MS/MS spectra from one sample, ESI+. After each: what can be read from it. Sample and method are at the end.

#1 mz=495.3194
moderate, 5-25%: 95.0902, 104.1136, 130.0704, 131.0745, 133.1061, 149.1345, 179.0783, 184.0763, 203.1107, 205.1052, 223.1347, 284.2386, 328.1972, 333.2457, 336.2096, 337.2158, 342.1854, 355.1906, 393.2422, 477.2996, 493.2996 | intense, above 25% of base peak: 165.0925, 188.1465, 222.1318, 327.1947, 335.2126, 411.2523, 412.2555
Unknown. It comes off at 392 s.

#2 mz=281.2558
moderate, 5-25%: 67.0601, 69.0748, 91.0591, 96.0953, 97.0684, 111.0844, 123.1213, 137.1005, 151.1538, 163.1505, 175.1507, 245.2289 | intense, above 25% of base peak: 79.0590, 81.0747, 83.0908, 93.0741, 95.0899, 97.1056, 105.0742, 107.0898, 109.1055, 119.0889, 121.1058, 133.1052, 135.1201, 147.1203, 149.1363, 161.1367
Not annotated. It comes off at 409 s.

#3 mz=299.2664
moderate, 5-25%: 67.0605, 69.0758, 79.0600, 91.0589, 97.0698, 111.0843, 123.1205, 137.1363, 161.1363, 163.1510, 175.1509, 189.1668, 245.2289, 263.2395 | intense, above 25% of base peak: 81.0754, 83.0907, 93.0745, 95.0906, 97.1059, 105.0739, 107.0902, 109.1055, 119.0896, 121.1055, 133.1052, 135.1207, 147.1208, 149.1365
No confident match or formula. It comes off at 410 s.

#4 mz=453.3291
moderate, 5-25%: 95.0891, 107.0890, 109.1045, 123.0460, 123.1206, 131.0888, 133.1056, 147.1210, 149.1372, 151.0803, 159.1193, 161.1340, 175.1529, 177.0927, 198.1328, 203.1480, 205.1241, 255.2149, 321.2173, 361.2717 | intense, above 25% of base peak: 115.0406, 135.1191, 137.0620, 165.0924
No confident match or formula. It comes off at 418 s.

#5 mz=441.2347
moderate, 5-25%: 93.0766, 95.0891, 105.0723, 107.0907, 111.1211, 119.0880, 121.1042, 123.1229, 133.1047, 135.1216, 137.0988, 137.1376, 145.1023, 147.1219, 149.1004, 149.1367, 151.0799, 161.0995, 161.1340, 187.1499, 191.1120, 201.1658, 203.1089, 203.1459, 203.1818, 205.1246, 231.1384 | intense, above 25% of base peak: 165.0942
Unknown. It comes off at 423 s.

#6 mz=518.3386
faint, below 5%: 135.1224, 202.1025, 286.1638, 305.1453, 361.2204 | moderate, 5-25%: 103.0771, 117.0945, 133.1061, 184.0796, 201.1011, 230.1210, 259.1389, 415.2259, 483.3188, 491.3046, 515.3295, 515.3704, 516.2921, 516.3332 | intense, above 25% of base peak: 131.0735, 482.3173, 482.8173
Losses from the precursor: 2 H2O to 482.3173. It comes off at 427 s.

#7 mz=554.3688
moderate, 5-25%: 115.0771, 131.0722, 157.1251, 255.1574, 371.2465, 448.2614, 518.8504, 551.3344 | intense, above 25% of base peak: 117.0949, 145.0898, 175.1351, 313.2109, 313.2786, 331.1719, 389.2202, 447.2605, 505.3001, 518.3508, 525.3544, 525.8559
Losses from the precursor: 2 H2O to 518.3508. It comes off at 461 s.

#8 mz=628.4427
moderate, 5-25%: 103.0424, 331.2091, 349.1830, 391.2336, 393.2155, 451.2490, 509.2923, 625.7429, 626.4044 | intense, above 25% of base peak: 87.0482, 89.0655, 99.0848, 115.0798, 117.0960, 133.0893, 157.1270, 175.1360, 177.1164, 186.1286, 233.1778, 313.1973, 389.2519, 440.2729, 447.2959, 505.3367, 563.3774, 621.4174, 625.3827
Likely siloxane background ion. This scan alone may not settle the call. Confidence 0.93. It comes off at 542 s.

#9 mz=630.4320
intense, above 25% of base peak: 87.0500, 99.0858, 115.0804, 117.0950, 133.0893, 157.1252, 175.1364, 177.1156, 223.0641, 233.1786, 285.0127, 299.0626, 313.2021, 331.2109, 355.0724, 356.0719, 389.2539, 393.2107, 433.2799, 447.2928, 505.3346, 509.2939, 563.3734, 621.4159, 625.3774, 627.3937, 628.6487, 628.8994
Likely siloxane background ion. This scan alone may not settle the call. Confidence 0.93. It comes off at 543 s.

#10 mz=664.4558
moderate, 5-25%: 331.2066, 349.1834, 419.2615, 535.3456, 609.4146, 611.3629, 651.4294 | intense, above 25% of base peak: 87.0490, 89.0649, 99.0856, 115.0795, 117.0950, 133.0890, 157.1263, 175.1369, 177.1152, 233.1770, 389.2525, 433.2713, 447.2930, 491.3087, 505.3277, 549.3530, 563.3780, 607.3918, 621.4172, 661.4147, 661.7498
Ion formula probably C30H66NO14+. The call may need more than this one scan. It comes off at 551 s.

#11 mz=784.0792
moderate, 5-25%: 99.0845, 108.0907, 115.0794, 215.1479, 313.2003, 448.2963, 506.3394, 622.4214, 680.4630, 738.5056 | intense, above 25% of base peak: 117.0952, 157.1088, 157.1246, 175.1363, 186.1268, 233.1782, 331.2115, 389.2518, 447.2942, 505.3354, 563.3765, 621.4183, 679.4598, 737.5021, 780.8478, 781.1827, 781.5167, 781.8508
Unassigned. It comes off at 575 s.

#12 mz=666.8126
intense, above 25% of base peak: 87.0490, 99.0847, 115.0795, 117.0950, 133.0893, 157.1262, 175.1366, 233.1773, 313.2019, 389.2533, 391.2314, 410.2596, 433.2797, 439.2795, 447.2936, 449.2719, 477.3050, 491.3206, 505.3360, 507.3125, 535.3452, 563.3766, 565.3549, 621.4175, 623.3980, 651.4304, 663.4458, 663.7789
Likely inorganic or metal-containing ion. This scan alone may not settle the call. Confidence 0.59. It comes off at 603 s.

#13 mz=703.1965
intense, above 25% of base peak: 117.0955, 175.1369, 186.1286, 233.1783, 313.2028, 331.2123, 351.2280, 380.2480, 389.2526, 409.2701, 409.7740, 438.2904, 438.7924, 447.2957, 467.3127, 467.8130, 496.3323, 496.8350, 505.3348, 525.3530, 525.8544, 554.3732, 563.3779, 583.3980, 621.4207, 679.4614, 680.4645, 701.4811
Unassigned. It comes off at 685 s.

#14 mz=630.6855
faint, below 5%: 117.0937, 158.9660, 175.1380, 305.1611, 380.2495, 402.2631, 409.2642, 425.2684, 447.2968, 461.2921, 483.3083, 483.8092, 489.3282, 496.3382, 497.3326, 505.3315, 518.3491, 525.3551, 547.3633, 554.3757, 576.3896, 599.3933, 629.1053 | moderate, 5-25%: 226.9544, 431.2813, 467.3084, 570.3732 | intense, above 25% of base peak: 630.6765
Likely inorganic or metal-containing ion. This scan alone may not settle the call. Confidence 0.63. It comes off at 697 s.

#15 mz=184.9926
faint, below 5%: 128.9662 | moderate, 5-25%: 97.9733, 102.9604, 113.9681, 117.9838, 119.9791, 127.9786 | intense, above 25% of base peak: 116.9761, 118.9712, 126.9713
Likely inorganic or metal-containing ion. Confidence 0.80. It comes off at 745 s.

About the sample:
Organism or sample type: Mus musculus
Mass spectrometer: impact
Extract: 50% methanol
Time: day 7 post-infection
Health: Chagas disease (infected)
Method: LC-MS C18 positive ESI, maXis Impact
Material: feces
Latitude and longitude as deposited: 32.84 N, 117.26 W
Infection phase: post
Treatment: Trypanosoma cruzi infection (CL+Luc)
Repository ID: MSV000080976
